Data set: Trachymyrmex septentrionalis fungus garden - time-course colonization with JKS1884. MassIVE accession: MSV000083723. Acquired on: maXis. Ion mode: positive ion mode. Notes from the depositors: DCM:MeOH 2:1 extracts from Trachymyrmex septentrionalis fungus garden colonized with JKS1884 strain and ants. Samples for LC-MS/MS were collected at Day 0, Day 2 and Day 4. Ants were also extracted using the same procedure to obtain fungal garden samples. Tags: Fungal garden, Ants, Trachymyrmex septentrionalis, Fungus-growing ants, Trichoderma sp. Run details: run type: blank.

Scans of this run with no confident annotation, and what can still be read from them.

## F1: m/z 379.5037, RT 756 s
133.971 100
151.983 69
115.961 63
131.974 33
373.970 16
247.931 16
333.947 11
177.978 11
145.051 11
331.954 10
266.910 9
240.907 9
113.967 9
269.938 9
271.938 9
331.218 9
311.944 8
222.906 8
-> Reads as inorganic or metal-containing ion. (p = 0.80)

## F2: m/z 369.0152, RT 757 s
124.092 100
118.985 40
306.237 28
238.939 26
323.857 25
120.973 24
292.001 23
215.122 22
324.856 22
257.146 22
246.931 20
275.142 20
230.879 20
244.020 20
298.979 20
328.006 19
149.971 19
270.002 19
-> Ion formula probably C12H16KN2O5P2+. This scan alone may not settle the call. Some main peaks are unassigned, so the spectrum may be mixed.

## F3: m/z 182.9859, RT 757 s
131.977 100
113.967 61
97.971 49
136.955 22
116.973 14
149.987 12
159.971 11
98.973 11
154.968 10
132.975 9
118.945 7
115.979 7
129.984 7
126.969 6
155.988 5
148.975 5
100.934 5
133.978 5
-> Reads as inorganic or metal-containing ion. (p = 0.80)

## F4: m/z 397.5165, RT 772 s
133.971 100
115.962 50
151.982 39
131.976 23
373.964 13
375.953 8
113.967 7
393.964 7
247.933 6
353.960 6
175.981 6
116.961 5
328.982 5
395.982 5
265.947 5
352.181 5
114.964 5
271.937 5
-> Reads as inorganic or metal-containing ion. (p = 0.80)

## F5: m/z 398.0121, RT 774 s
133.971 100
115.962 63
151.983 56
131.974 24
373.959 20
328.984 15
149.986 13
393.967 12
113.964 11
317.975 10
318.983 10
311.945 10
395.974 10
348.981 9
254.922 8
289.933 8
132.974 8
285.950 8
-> Reads as inorganic or metal-containing ion. (p = 0.80)
